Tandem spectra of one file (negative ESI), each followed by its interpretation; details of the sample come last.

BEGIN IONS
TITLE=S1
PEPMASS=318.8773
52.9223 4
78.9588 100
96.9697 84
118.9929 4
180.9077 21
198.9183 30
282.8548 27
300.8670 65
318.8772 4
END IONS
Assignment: Likely inorganic or metal-containing ion. (p = 0.80).

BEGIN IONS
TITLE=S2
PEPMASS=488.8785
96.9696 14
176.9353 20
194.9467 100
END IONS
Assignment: Likely inorganic or metal-containing ion. (p = 0.80).

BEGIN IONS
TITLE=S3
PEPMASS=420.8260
61.0762 20
80.9650 100 HO3S-
269.2468 26
293.0602 22
304.8797 26
END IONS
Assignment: Best ion formula, uncertain: C10H4Cl3O6S3-. (p = 0.64).
Chance of each structure for C10H5Cl3O6S3 [M-H]-: naphthalene-1,3,6-trisulfonyl chloride, O=S(=O)(Cl)c1ccc2c(S(=O)(=O)Cl)cc(S(=O)(=O)Cl)cc2c1 (10%); not listed (90%)

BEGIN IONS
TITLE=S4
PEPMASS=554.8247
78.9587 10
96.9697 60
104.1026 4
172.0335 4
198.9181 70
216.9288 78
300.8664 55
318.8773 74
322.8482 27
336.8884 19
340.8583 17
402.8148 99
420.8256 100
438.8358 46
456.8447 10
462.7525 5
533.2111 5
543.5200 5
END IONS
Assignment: Likely inorganic or metal-containing ion. (p = 0.80).

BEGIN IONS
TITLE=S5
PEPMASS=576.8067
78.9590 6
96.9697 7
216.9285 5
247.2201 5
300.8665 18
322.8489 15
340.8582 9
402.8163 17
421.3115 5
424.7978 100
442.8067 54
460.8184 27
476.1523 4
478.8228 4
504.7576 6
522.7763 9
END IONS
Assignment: Likely inorganic or metal-containing ion. (p = 0.80).

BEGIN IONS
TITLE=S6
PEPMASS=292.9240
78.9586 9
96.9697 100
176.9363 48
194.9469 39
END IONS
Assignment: Likely inorganic or metal-containing ion. (p = 0.80).

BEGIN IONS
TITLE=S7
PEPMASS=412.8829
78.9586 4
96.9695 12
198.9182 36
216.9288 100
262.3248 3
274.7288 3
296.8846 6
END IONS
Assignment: Likely inorganic or metal-containing ion. (p = 0.80).

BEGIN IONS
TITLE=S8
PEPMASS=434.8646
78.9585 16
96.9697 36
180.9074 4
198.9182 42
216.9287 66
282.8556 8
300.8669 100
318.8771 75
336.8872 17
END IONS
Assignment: Likely inorganic or metal-containing ion. (p = 0.80).

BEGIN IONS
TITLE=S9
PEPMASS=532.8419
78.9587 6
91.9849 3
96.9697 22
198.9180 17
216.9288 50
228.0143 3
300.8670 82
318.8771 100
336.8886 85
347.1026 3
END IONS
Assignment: Likely inorganic or metal-containing ion. (p = 0.80).

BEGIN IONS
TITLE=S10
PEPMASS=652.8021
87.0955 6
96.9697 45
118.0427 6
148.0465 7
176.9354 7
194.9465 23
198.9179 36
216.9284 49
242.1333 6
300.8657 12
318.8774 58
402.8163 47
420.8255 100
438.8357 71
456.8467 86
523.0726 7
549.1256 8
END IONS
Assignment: Likely inorganic or metal-containing ion. (p = 0.80).

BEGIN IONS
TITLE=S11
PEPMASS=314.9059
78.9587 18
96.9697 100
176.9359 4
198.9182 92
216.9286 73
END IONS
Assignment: Likely inorganic or metal-containing ion. (p = 0.80).

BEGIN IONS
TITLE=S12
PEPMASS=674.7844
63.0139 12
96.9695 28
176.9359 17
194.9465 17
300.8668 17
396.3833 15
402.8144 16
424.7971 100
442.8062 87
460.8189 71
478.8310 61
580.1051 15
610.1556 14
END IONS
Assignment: Likely inorganic or metal-containing ion. (p = 0.80).

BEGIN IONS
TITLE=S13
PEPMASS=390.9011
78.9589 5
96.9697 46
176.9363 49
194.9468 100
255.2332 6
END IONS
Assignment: Likely inorganic or metal-containing ion. (p = 0.80).

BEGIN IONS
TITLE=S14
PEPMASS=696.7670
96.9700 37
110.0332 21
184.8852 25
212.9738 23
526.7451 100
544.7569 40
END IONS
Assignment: Likely inorganic or metal-containing ion. A better scan would help confirm this. (p = 0.78).

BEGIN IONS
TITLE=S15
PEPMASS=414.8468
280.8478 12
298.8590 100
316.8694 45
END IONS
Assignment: Likely inorganic or metal-containing ion. (p = 0.80).

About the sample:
Organism or sample type: Homo sapiens
Acquired on: Thermo Q Exactive Orbitrap
Sample: material: LNCaP AI cells; method: negative polarity, reversed-phase C18; strain: LNCaP AI; extract: butanol-methanol (1:1); chromatography: Reversed phase; Acquity CSH C18 (100 x 2.1mm, 1.7um)
Study: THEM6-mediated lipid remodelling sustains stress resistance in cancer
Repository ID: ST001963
